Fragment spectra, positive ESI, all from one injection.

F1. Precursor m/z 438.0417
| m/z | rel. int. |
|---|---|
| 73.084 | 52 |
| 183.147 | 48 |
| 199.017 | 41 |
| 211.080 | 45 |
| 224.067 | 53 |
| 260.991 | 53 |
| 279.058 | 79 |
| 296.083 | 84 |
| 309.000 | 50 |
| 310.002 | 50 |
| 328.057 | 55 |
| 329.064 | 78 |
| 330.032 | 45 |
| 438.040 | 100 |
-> Neutral losses: C5H7NO3 to 309.000. Elutes at 7.6 min.

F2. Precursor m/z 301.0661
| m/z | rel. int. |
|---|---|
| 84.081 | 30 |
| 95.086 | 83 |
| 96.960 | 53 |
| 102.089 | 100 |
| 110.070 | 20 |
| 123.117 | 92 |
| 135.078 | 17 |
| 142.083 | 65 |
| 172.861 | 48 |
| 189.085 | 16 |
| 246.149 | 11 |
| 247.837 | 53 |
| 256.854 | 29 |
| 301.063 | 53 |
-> By mass alone: 110.070 C5H8N3+, 95.086 C7H11+, 84.081 C5H10N+. Commonly read as 110.070 (histidine immonium), 84.081 (lysine or pipecolate immonium), though other structures fit. Elutes at 7.6 min.

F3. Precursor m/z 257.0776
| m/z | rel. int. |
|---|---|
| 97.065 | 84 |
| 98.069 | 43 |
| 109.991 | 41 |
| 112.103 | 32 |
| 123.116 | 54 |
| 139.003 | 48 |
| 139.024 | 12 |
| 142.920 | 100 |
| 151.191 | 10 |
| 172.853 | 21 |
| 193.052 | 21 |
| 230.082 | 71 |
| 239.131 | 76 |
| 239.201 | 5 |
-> By mass alone: 97.065 C6H9O+. Elutes at 7.8 min.

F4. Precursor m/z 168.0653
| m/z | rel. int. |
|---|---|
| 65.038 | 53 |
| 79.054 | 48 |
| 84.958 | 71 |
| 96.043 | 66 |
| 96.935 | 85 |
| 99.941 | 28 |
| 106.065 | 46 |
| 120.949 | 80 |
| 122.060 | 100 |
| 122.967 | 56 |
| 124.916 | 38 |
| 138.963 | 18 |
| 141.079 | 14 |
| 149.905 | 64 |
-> Ion C8H10NO3+, likely [M+H]+ of C8H9NO3; structure open. Much of the strong signal is not assigned to this ion. Elutes at 7.8 min.

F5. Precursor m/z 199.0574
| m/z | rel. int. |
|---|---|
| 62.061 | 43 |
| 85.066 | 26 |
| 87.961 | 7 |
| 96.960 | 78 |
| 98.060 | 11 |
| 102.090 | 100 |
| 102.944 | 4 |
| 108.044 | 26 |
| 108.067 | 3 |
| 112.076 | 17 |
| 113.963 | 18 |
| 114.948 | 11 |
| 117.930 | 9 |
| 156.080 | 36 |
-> Unknown. Elutes at 7.9 min.

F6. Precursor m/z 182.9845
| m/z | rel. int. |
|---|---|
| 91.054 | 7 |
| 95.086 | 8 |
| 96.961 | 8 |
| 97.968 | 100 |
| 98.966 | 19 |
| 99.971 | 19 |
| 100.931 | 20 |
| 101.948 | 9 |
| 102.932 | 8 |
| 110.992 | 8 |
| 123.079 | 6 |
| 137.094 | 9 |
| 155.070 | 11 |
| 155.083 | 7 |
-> Reads as inorganic or metal-containing ion. (p = 0.80). Elutes at 7.9 min.

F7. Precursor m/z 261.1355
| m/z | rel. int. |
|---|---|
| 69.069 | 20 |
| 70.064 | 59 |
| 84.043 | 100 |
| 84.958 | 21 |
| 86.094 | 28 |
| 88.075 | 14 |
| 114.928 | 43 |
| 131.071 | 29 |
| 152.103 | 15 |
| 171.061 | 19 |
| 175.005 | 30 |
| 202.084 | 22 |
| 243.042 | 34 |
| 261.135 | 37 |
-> By mass alone: 131.071 C6H11O3+, 69.069 C5H9+. Elutes at 7.9 min.

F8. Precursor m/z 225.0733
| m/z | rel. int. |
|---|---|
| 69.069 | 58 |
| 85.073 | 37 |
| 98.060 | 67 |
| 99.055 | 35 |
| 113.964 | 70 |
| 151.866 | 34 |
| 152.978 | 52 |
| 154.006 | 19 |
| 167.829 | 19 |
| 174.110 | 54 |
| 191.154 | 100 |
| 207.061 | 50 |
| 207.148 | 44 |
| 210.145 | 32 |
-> By mass alone: 99.055 C4H7N2O+, 69.069 C5H9+. Elutes at 8.0 min.

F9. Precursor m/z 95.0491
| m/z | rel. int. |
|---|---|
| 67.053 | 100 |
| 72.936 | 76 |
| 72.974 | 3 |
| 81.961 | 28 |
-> The ion is C6H7O+. Much of the strong signal is not assigned to this ion. Elutes at 8.0 min.

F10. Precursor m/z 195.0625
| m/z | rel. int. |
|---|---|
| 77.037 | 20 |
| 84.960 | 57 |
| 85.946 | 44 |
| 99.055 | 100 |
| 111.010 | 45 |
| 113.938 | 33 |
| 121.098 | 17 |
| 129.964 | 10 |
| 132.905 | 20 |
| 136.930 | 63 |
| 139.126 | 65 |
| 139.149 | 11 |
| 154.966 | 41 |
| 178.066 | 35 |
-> By mass alone: 99.055 C4H7N2O+. Elutes at 8.1 min.

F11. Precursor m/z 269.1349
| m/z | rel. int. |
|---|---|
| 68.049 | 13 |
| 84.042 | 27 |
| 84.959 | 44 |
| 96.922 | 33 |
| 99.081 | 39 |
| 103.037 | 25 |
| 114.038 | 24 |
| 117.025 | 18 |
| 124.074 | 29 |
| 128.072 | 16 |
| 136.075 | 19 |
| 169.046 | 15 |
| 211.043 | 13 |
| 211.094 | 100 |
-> By mass alone: 99.081 C6H11O+, 68.049 C4H6N+. Elutes at 8.1 min.

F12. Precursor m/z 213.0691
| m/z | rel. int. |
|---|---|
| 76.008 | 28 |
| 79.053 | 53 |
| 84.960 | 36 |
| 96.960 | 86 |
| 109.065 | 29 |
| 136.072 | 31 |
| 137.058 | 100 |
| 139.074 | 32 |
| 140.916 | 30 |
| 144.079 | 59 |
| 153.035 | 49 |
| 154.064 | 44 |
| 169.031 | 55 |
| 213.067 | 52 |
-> By mass alone: 109.065 C7H9O+, 79.053 C6H7+. Elutes at 8.1 min.

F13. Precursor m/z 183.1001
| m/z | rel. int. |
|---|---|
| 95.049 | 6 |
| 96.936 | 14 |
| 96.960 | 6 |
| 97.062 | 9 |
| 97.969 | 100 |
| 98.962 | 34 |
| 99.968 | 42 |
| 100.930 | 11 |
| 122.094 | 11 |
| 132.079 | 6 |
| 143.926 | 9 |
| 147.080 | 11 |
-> Reads as inorganic or metal-containing ion. (p = 0.80). Elutes at 8.1 min.

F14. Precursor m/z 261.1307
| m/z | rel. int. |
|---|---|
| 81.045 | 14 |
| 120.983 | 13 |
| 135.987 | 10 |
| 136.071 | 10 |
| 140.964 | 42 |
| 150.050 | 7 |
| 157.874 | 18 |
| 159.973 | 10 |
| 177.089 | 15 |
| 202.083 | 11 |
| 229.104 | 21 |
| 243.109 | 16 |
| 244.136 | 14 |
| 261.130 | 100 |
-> Ion formula probably C10H22NaO6+. Another ion of the same compound would help confirm this. Elutes at 8.2 min.

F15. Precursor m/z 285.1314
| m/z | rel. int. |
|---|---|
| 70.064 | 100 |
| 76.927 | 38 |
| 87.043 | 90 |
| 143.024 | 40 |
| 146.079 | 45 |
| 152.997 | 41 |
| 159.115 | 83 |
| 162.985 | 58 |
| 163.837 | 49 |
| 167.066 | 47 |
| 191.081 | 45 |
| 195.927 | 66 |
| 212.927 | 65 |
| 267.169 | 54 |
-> By mass alone: 70.064 C4H8N+. Commonly read as 70.064 (proline immonium), though other structures fit. Elutes at 8.2 min.

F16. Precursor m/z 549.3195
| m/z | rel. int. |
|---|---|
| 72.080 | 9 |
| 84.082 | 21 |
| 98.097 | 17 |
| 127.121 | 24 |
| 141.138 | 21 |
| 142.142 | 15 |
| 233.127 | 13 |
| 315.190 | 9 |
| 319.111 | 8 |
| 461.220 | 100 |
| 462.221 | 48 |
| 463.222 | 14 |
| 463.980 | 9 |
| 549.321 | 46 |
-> By mass alone: 141.138 C8H17N2+, 98.097 C6H12N+, 72.080 C4H10N+. Elutes at 8.2 min.

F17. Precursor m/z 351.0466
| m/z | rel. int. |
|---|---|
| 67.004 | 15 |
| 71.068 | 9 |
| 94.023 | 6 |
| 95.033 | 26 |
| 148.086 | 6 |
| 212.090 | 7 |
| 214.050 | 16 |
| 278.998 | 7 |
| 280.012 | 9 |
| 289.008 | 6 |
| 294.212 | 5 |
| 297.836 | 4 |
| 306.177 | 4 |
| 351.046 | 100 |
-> By mass alone: 148.086 C8H10N3+. Elutes at 8.3 min.

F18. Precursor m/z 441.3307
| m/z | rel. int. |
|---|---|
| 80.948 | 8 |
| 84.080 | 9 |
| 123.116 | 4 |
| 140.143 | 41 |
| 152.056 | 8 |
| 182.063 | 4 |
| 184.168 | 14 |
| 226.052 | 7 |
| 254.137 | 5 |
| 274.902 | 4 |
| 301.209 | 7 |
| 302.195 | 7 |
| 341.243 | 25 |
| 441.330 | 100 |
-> By mass alone: 140.143 C9H18N+, 84.080 C5H10N+. Commonly read as 84.080 (lysine or pipecolate immonium), though other structures fit. Elutes at 8.4 min.

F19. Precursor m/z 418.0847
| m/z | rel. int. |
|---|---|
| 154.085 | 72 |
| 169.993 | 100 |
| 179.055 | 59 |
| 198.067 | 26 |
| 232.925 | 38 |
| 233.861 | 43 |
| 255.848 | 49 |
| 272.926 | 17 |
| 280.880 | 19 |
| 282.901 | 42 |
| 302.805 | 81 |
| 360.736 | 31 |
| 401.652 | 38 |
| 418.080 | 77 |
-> Reads as inorganic or metal-containing ion. (p = 0.65). Elutes at 8.4 min.

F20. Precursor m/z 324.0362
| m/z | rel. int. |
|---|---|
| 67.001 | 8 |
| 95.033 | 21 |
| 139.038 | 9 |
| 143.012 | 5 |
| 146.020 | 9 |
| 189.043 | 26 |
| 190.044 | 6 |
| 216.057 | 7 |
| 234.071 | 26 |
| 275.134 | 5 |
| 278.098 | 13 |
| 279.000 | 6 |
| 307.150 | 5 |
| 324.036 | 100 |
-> Not annotated. Elutes at 8.5 min.

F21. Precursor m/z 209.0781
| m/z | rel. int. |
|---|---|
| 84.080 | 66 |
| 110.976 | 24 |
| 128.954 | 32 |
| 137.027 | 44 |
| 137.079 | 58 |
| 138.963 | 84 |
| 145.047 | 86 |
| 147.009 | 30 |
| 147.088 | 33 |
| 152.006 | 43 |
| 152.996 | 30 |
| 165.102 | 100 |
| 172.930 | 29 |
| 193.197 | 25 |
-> No annotation. Elutes at 8.5 min.

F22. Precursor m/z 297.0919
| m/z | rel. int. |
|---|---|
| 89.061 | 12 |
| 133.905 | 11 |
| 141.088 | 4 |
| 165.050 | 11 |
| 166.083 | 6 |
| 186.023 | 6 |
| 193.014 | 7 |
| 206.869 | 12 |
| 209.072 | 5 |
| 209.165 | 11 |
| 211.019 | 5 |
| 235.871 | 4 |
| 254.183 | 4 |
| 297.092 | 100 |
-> Neutral losses: C5H8O4 to 165.050. Elutes at 8.6 min.

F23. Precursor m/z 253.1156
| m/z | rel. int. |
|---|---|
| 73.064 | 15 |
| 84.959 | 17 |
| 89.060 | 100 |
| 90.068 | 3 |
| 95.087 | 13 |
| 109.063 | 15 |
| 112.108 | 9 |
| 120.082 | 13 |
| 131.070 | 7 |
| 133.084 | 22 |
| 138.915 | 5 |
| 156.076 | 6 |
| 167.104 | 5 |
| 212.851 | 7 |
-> By mass alone: 131.070 C6H11O3+, 89.060 C4H9O2+. Commonly read as 89.060 (polyethylene glycol unit), though other structures fit. Elutes at 8.6 min.

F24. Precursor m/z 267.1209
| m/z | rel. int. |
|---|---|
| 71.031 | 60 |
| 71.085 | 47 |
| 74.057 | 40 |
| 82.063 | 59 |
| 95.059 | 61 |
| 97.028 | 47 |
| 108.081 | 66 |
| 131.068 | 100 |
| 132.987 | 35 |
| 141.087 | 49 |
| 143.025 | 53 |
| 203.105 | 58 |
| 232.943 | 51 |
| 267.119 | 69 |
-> Neutral losses: CH2O2 + H2O to 203.105. By mass alone: 108.081 C7H10N+, 71.085 C5H11+. Elutes at 8.7 min.

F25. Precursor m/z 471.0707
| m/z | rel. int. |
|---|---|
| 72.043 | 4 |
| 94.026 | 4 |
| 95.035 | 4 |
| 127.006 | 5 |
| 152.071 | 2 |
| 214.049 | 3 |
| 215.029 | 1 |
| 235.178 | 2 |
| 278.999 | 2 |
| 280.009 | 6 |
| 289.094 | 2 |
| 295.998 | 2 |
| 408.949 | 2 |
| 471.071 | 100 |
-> By mass alone: 152.071 C8H10NO2+, 95.035 C3H3N4+. Elutes at 9.0 min.

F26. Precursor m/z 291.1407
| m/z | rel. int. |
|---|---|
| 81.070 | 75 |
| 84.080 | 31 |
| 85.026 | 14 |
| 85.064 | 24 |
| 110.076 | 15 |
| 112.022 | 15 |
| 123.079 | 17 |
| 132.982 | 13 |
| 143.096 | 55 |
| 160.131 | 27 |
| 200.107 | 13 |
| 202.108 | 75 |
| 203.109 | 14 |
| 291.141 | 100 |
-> By mass alone: 81.070 C6H9+. Elutes at 9.0 min.

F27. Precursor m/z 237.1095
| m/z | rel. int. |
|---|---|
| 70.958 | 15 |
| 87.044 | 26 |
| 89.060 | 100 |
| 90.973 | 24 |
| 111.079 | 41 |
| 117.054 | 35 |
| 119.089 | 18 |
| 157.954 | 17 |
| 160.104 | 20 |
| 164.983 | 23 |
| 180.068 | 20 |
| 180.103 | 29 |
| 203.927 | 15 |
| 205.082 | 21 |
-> Ion formula probably C11H18NaO4+. Elutes at 9.0 min.

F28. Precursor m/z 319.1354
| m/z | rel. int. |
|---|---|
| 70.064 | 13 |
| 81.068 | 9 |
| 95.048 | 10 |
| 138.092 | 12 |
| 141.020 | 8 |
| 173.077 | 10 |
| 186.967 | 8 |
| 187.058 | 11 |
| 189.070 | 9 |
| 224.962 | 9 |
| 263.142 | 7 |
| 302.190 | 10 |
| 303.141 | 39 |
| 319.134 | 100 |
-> Neutral losses: C6H10O4 to 173.077. Elutes at 9.1 min.

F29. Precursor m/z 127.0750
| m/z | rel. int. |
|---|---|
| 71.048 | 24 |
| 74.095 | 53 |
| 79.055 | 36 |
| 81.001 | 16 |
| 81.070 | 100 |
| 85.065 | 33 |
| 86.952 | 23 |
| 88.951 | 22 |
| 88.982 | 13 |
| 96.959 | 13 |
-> Ion C7H11O2+, likely [M+H]+ of C7H10O2; structure open. (p = 0.89). Elutes at 9.2 min.
Annotated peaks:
79.055 C6H7+ loss of CH4O2
81.070 C6H9+ loss of CH2O2
85.065 C5H9O+ loss of C2H2O

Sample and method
Species: Homo sapiens
MS platform: 6540 Q-TOF LC/MS
Study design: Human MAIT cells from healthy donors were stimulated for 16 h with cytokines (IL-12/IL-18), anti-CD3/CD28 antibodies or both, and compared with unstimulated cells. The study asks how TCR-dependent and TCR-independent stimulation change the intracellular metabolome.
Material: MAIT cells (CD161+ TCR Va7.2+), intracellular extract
Time: 16 h
Treatment: unstimulated control
Study: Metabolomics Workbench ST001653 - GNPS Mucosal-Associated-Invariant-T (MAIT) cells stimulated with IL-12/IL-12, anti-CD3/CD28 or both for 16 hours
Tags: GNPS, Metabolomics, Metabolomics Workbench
